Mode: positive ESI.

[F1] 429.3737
strong (>30%): 165.0911 [C10H13O2+]
medium (5-30%): 149.0955 [C10H13O+] 163.1119 [C11H15O+] 164.0841 [C10H12O2+•] 166.0942 177.0920 [C11H13O2+] 191.1077 [C12H15O2+] 205.1239 219.1380 [C14H19O2+] 429.3745 [precursor]
weak (<5%): 136.0879 137.0973 [C9H13O+] 175.1118 201.1280
Assignment: Likely formula C29H48O2 ([M+H]+, ion C29H49O2+). Class: Prenol lipids. Confidence 0.74. Eluted at 11.1 min.
Chance of each structure for C29H48O2 [M+H]+: C=C(C)CCCC(C)CCCC(C)CCCC1(C)CCc2c(C)c(O)c(C)c(C)c2O1 0.30; C=C(C)C(CCC(C)CCCC(C)C)CCC1(C)CCc2c(C)c(O)c(C)c(C)c2O1 0.03; not listed 0.67

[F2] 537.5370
strong (>30%): 282.2798 [C18H36NO+]
medium (5-30%): 281.2948 [C18H37N2+] 283.2831 299.3065 [C18H39N2O+] 300.3083 535.3241 537.5322 [precursor]
weak (<5%): 254.2488 284.2850 381.7995
Assignment: Tentatively N-[2-(hexadecanoylamino)ethyl]hexadecanamide, CCCCCCCCCCCCCCCC(=O)NCCNC(=O)CCCCCCCCCCCCCCC or a related isomer (C34H68N2O2, [M+H]+). Class: Fatty Acyls. Confidence 0.68. Eluted at 11.9 min.
Chance of each structure for C34H68N2O2 [M+H]+: N-[2-(hexadecanoylamino)ethyl]hexadecanamide, CCCCCCCCCCCCCCCC(=O)NCCNC(=O)CCCCCCCCCCCCCCC 0.68; not listed 0.32

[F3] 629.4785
strong (>30%): 629.4758 [precursor]
medium (5-30%): 317.2098 [C18H30NaO3+] 373.2330
weak (<5%): 313.2756 [C19H37O3+] 349.2396 [C21H33O4+] 374.2405 585.5349 586.5424 615.4948
Assignment: Best ion formula, uncertain: C37H66NaO6+. Eluted at 10.9 min.

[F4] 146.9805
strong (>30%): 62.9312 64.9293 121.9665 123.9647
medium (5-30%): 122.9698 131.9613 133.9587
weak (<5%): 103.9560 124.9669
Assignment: Likely inorganic or metal-containing ion. Confidence 0.80. Eluted at 12.7 min.

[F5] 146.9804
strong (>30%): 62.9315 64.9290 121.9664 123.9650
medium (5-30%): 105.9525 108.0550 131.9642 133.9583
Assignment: Likely inorganic or metal-containing ion. Confidence 0.80. Eluted at 11.1 min.

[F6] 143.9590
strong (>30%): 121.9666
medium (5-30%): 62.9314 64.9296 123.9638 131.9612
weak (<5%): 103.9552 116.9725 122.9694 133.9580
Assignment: Likely inorganic or metal-containing ion. Confidence 0.80. Eluted at 12.3 min.

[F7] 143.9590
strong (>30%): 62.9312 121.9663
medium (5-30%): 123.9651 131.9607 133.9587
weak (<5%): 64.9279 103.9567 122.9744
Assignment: Likely inorganic or metal-containing ion. Confidence 0.80. Eluted at 11.7 min.

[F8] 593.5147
strong (>30%): 313.2735 [C19H37O3+] 337.2734 [C21H37O3+]
medium (5-30%): 95.0862 [C7H11+] 109.1014 [C8H13+] 239.2377 [C16H31O+] 245.2269 [C18H29+] 257.2484 [C16H33O2+] 263.2368 [C18H31O+] 314.2773 338.2757 339.2827 575.5042 [C37H67O4+ (H2O lost)] 576.5093
weak (<5%): 137.1321 [C10H17+]
Assignment: Best ion formula, uncertain: C37H69O5+. Eluted at 10.6 min.

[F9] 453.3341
strong (>30%): 187.0368 [C9H8NaO3+]
medium (5-30%): 188.0412 205.0473 453.3326 [precursor]
Assignment: Best ion formula, uncertain: C28H46NaO3+. Confidence 0.58. Eluted at 10.7 min.
Chance of each structure for C28H46O3 [M+Na]+: Cc1c(O)cc2c(c1C=O)OC(C)(CCCC(C)CCCC(C)CCCC(C)C)CC2 0.11; Cc1cc(O)c(C=O)c2c1OC(C)(CCCC(C)CCCC(C)CCCC(C)C)CC2 0.10; CC(=O)c1c(O)ccc2c1OC(C)(CCCC(C)CCCC(C)CCCC(C)C)CC2 0.06; CC(=O)c1cc2c(cc1O)OC(C)(CCCC(C)CCCC(C)CCCC(C)C)CC2 0.04; not listed 0.69

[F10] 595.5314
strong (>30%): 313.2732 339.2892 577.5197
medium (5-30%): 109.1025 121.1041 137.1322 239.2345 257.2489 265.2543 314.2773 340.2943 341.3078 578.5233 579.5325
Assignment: Composition C37H71O5+; not identified further. Eluted at 11.0 min.

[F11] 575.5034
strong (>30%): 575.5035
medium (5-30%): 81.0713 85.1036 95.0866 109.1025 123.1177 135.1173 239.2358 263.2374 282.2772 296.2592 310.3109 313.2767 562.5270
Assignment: Best ion formula, uncertain: C37H67O4+. A better scan would help confirm this. Eluted at 10.6 min.

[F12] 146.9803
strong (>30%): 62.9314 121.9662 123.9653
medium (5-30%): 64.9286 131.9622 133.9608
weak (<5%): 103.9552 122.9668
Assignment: Likely inorganic or metal-containing ion. Confidence 0.80. Eluted at 11.7 min.

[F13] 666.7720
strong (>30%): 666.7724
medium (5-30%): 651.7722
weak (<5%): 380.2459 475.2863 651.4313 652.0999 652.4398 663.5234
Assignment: Likely inorganic or metal-containing ion. A better scan would help confirm this. Confidence 0.78. Eluted at 11.7 min.

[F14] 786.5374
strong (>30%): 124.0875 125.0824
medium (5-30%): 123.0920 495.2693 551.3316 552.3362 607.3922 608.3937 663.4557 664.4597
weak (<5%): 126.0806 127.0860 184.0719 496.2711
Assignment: By mass alone: 125.0824 C5H9N4+, 124.0875 C6H10N3+, 123.0920 C7H11N2+. No formula scored well. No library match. Eluted at 11.8 min.

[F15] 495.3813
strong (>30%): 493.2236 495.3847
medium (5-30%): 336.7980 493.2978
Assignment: Composition C31H52NaO3+; not identified further. This ion alone may not settle the call. Eluted at 11.5 min.

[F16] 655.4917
strong (>30%): 655.4906 [precursor]
weak (<5%): 109.1021 [C8H13+] 261.2222 [C18H29O+] 279.2314 319.2257 [C18H32NaO3+] 320.2293 337.2733 [C19H38NaO3+] 339.2895 [C21H39O3+] 340.2960 353.2703 [C21H37O4+] 354.2692 375.2542 [C23H35O4+] 617.5134 618.5148
Assignment: Best ion formula, uncertain: C39H68NaO6+. Eluted at 10.4 min.

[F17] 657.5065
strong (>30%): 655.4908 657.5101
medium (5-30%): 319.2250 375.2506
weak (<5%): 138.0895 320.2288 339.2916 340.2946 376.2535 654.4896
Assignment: Composition C39H70NaO6+; not identified further. Eluted at 10.8 min.

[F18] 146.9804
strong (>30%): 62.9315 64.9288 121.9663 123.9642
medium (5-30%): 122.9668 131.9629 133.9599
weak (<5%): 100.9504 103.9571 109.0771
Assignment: Likely inorganic or metal-containing ion. Confidence 0.80. Eluted at 12.2 min.

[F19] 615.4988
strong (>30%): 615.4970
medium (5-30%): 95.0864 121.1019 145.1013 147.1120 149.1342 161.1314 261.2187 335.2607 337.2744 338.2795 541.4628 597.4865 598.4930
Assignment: Composition C39H67O5+; not identified further. A better scan would help confirm this. Eluted at 10.5 min.

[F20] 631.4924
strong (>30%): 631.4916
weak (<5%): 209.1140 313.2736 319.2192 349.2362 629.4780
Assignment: Best ion formula, uncertain: C37H68NaO6+. Eluted at 10.7 min.

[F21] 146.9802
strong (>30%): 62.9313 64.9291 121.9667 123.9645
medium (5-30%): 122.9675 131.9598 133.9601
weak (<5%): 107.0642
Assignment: Likely inorganic or metal-containing ion. Confidence 0.80. Eluted at 10.5 min.

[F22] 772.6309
strong (>30%): 592.5674 [C38H74NO3+] 593.5677 [C42H73O+] 610.5761 [C38H76NO4+]
medium (5-30%): 184.0737 264.2684 [C18H34N+] 282.2784 283.2828 328.3228 [C20H42NO2+] 574.5546 594.5728 611.5796
weak (<5%): 135.1140 247.2448 300.2876
Assignment: Likely formula C44H85NO9 ([M+H]+, ion C44H86NO9+). Class: Sphingolipids. Confidence 0.99. Eluted at 11.3 min.

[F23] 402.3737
strong (>30%): 150.0919 [C9H12NO+] 402.3733 [precursor]
medium (5-30%): 132.0813 [C9H10N+] 133.0770 151.0957
Assignment: Likely formula C27H47NO ([M+H]+, ion C27H48NO+). A better scan would help confirm this. Confidence 0.72. Eluted at 10.5 min.
Chance of each structure for C27H47NO [M+H]+: N-octadecyl-3-phenylpropanamide, CCCCCCCCCCCCCCCCCCNC(=O)CCc1ccccc1 0.13; CCCCCCCCCCCCCCCCCCNC(=O)c1ccc(CC)cc1 (in silico) 0.08; not listed 0.79

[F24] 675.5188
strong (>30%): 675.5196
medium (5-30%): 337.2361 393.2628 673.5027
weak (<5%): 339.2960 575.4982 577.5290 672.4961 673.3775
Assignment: Composition C39H72NaO7+; not identified further. Eluted at 10.4 min.

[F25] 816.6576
strong (>30%): 280.2640 [C18H34NO+] 636.5939 [C40H78NO4+] 637.5952 [C44H77O2+] 654.6038 [C40H80NO5+]
medium (5-30%): 262.2524 263.2382 [C18H31O+] 298.2762 356.3531 [C22H46NO2+] 618.5837 [C40H76NO3+] 619.5912 638.5953 655.6052 814.5309 815.0369
Assignment: Tentatively the lipid HexCer 40:1;O4 (C46H89NO10, [M+H]+). Confidence 0.67. Eluted at 11.3 min.

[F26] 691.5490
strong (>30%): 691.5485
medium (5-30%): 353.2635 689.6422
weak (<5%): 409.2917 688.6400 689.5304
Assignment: Best ion formula, uncertain: C40H76NaO7+. A better scan would help confirm this. Eluted at 11.3 min.

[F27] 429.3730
strong (>30%): 165.0908 [C10H13O2+]
medium (5-30%): 149.0978 151.0743 163.1112 [C11H15O+] 166.0931 167.0738 175.1120 [C12H15O+] 177.0914 [C11H13O2+] 191.1067 [C12H15O2+] 205.1215 219.1366 303.2319 [C20H31O2+] 429.3761 [precursor]
weak (<5%): 233.1546 [C15H21O2+]
Assignment: Composition C29H49O2+; not identified further. Class: Prenol lipids. A better scan would help confirm this. Confidence 0.94. Eluted at 10.7 min.
Chance of each structure for C29H48O2 [M+H]+: C=C(C)CCCC(C)CCCC(C)CCCC1(C)CCc2c(C)c(O)c(C)c(C)c2O1 0.30; C=C(C)C(CCC(C)CCCC(C)C)CCC1(C)CCc2c(C)c(O)c(C)c(C)c2O1 0.03; not listed 0.67

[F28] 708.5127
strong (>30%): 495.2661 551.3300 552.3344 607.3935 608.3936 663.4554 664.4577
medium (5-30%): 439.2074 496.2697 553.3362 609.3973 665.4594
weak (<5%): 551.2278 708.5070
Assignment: Neutral losses: C2H7N to 663.4554. Candidate ion formulas, none certain: C44H71NO4P+ (55% of fragment height). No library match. Eluted at 11.8 min.

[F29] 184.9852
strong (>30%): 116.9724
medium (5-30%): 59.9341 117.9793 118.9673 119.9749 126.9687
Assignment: Likely inorganic or metal-containing ion. Confidence 0.80. Eluted at 11.8 min.

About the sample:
Source given for the study: food metagenome
Instrument: maXis
Sample metadata: material: food; method: C18 reverse phase, positive ESI, maXis Impact HD; extract: ethanol-water
Study: GFOP - Food - Plate1-26;28
